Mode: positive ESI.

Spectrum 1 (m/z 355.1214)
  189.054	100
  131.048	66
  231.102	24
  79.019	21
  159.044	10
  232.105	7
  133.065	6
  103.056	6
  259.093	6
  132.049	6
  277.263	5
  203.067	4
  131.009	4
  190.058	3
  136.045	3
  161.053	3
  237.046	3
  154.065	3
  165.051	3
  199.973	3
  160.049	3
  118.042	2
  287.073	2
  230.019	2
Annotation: Ion formula probably C20H19O6+. This scan alone may not settle the call. Retention time: 2.6 min.

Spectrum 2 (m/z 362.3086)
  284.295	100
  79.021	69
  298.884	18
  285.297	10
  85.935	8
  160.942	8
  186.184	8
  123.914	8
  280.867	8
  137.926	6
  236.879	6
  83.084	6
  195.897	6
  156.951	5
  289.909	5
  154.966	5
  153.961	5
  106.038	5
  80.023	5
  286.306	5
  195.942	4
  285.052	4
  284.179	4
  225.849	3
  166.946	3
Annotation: Ion formula probably C23H40NO2+. This scan alone may not settle the call. Retention time: 4.9 min.

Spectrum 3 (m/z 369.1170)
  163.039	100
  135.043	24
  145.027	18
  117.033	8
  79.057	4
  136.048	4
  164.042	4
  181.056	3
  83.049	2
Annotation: Main product ions: 163.039 C9H7O3+, 145.027 C9H5O2+, 135.043 C8H7O2+. Likely formula C17H20O9 ([M+H]+, ion C17H21O9+). Class: Cinnamic acids and derivatives. Retention time: 1.8 min.
Candidates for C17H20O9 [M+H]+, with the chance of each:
Methyl chlorogenate, COC(=O)C1(O)CC(O)C(O)C(OC(=O)C=Cc2ccc(O)c(O)c2)C1, p=0.30
Methyl-4-O-caffeoylquinate, COC(=O)C1(O)CC(O)C(OC(=O)C=Cc2ccc(O)c(O)c2)C(O)C1, p=0.11
3-O-caffeoyl-1-methylquinic acid, COC1(C(=O)O)CC(O)C(O)C(OC(=O)C=Cc2ccc(O)c(O)c2)C1, p=0.07
COC1(C(=O)O)CC(O)C(OC(=O)C=Cc2ccc(O)c(O)c2)C(O)C1, p=0.03
COC1(C(=O)O)CCC(OC(=O)C=Cc2ccc(O)c(O)c2)C(O)C1O, p=0.03
other, p=0.46

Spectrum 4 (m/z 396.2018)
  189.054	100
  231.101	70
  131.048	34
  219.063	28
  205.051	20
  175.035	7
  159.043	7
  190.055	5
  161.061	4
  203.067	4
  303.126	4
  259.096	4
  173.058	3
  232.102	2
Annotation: Fragment formulas: 231.101 C14H15O3+, 219.063 C12H11O4+, 205.051 C11H9O4+, 189.054 C11H9O3+, 159.043 C10H7O2+, 131.048 C9H7O+. Likely formula C20H26O7 ([M+NH4]+, ion C20H30NO7+). Class: Coumarins and derivatives. Retention time: 2.9 min.

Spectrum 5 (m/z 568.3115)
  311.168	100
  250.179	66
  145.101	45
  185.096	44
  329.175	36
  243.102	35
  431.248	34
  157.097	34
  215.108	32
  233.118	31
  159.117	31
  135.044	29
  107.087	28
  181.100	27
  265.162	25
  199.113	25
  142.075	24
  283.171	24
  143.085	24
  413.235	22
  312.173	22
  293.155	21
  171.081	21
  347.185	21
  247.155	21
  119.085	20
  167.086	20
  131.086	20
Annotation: Assigned ions: 250.179 C15H24NO2+, 185.096 C13H13O+, 145.101 C11H13+. Ion formula probably C29H46NO10+. Retention time: 3.2 min.

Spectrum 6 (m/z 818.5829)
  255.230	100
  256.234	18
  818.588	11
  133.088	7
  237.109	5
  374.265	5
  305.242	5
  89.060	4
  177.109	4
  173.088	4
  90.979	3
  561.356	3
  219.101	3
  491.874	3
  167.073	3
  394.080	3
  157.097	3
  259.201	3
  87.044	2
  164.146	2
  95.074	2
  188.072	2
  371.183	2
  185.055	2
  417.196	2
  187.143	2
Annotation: Peaks explained: 255.230 C16H31O2+, 89.060 C4H9O2+. Likely CCCCCCCCCCCCCC(=O)OCCOCCOCCOCCOCCOCCOCCOCCOCCOCCOCCOCCOCCO or a close isomer (C40H80O15, [M+NH4]+). Class: Fatty Acyls. Retention time: 4.4 min.
Candidates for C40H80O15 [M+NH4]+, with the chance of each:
CCCCCCCCCCCCCC(=O)OCCOCCOCCOCCOCCOCCOCCOCCOCCOCCOCCOCCOCCO, p=0.74
other, p=0.26

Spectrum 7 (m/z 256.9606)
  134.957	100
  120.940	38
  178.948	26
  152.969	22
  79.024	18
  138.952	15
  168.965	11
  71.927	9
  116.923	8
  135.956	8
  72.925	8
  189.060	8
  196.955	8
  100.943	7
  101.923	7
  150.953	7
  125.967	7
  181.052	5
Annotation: Likely inorganic or metal-containing ion. Retention time: 8.0 min.

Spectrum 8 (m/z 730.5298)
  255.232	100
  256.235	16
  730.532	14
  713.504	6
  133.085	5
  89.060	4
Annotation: Peaks explained: 713.504 C36H73O13+, 255.232 C16H31O2+, 133.085 C6H13O3+. Likely CCCCCCCCCCCCCC(=O)OCCOCCOCCOCCOCCOCCOCCOCCOCCOCCOCCO or a close isomer (C36H72O13, [M+NH4]+). Class: Fatty Acyls. Retention time: 4.4 min.
Candidates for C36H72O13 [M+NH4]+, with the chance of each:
CCCCCCCCCCCCCC(=O)OCCOCCOCCOCCOCCOCCOCCOCCOCCOCCOCCO, p=0.74
other, p=0.26

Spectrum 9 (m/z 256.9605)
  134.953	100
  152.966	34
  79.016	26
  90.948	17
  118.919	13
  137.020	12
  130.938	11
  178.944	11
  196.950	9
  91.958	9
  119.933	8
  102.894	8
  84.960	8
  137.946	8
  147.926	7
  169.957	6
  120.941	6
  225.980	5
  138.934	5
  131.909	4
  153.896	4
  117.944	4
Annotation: Likely inorganic or metal-containing ion. This scan alone may not settle the call. Retention time: 8.0 min.

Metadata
Instrument: Maxis II HD Bruker q-TOF
Run type: standard
Material: N-formyl-2-(4-hydroxyphenyl)acetamide
Dataset: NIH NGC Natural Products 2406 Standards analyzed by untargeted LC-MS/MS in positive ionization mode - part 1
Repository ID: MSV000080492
